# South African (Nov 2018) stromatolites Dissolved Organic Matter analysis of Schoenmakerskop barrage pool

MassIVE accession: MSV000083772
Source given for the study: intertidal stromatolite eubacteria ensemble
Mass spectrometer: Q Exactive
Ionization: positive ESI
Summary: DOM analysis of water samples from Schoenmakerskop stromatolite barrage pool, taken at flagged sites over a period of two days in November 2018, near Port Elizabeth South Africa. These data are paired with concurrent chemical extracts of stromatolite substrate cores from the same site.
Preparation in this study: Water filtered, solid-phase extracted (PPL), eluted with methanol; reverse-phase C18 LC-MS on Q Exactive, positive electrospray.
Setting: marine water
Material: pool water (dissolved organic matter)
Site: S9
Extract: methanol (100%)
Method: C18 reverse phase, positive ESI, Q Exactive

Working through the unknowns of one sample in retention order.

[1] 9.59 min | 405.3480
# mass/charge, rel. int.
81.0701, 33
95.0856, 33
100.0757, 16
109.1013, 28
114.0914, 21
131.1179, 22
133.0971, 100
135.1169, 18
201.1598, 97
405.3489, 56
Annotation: Candidate ion formulas, none certain: C25H45N2O2+, score 0.59. If C25H45N2O2+: fragments: 201.1598 C10H21N2O2+, 135.1169 C10H15+, 133.0971 C5H13N2O2+, 131.1179 C6H15N2O+, 114.0914 C6H12NO+, 109.1013 C8H13+, 100.0757 C5H10NO+, 95.0856 C7H11+, 81.0701 C6H9+.

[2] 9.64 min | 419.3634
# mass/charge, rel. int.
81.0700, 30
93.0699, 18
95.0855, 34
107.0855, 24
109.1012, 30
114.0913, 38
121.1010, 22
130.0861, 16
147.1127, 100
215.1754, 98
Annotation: Likely formula C26H46N2O2 ([M+H]+, ion C26H47N2O2+).
Assigned peaks: 81.0700: C6H9+; 93.0699: C7H9+; 95.0855: C7H11+; 107.0855: C8H11+; 109.1012: C8H13+; 114.0913: C6H12NO+; 121.1010: C9H13+; 130.0861: C6H12NO2+; 147.1127: C6H15N2O2+; 215.1754: C11H23N2O2+

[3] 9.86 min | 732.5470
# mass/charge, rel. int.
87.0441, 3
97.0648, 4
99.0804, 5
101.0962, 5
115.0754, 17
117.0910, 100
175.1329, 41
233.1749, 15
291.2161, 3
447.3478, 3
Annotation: [M+NH4]+ of C36H74O13; best candidate, uncertain: PPG (12), CC(O)COC(C)COC(C)COC(C)COC(C)COC(C)COC(C)COC(C)COC(C)COC(C)COC(C)COC(C)CO.
Chance of each structure for C36H74O13 [M+NH4]+: PPG (12), CC(O)COC(C)COC(C)COC(C)COC(C)COC(C)COC(C)COC(C)COC(C)COC(C)COC(C)COC(C)CO 0.68; OCCCOCCCOCCCOCCCOCCCOCCCOCCCOCCCOCCCOCCCOCCCOCCCO 0.05; something else 0.27
Assigned peaks: 97.0648: C6H9O+; 99.0804: C6H11O+; 101.0962: C6H13O+; 115.0754: C6H11O2+; 117.0910: C6H13O2+; 175.1329: C9H19O3+; 233.1749: C12H25O4+

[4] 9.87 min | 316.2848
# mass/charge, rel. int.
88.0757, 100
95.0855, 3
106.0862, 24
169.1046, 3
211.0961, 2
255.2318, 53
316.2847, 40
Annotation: Likely formula C18H37NO3 ([M+H]+, ion C18H38NO3+).
Chance of each structure for C18H37NO3 [M+H]+: N,N-bis(2-hydroxyethyl)tetradecanamide, CCCCCCCCCCCCCC(=O)N(CCO)CCO 0.30; something else 0.70
Assigned peaks: 88.0757: C4H10NO+; 106.0862: C4H12NO2+; 255.2318: C16H31O2+ (C2H7NO lost); 316.2847: C18H38NO3+ precursor

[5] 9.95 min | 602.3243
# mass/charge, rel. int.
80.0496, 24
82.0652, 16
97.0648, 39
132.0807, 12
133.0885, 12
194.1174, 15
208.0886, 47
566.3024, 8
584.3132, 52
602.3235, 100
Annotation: Candidate ion formulas, none certain: C33H49NO7P+, score 0.85. If C33H49NO7P+: main product ions: 584.3132 C33H47NO6P+, 566.3024 C33H45NO5P+, 194.1174 C11H16NO2+, 132.0807 C9H10N+, 97.0648 C6H9O+, 82.0652 C5H8N+, 80.0496 C5H6N+. Neutral losses: H2O to 584.3132, 2 H2O to 566.3024.

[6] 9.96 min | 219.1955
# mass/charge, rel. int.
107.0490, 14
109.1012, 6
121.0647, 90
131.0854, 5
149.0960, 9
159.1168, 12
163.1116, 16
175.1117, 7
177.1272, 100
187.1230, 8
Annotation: Composition C12H27O3+; not identified further. This scan alone may not settle the call. Some main peaks are unassigned, so the spectrum may be mixed.

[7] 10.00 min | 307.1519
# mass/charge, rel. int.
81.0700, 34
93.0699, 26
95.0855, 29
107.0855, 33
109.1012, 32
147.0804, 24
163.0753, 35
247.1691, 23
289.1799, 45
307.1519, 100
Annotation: Likely formula C15H24O5 ([M+Na]+, ion C15H24NaO5+).
Chance of each structure for C15H24O5 [M+Na]+: CC1CCC2C(C)C(O)OC3OCC4(C)CC1C32OO4 0.10; CC1CCC2C(C)CCC3C(C)C(=O)OC(O1)C23OO 0.07; something else 0.83
Assigned peaks: 81.0700: C6H9+; 93.0699: C7H9+; 95.0855: C7H11+; 107.0855: C8H11+; 109.1012: C8H13+; 147.0804: C10H11O+; 163.0753: C10H11O2+; 307.1519: C15H24NaO5+ precursor

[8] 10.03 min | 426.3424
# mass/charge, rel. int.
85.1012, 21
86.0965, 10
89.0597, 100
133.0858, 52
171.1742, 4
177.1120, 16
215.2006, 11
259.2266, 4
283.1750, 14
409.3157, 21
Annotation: [M+NH4]+ of C21H44O7; best candidate, uncertain: CCCCCCCCCOCCOCCOCCOCCOCCOCCO. Class: Organooxygen compounds.
Chance of each structure for C21H44O7 [M+NH4]+: CCCCCCCCCOCCOCCOCCOCCOCCOCCO 0.66; something else 0.34
Assigned peaks: 85.1012: C6H13+; 89.0597: C4H9O2+; 133.0858: C6H13O3+; 171.1742: C11H23O+; 177.1120: C8H17O4+; 215.2006: C13H27O2+; 283.1750: C12H27O7+; 409.3157: C21H45O7+ (NH3 lost)
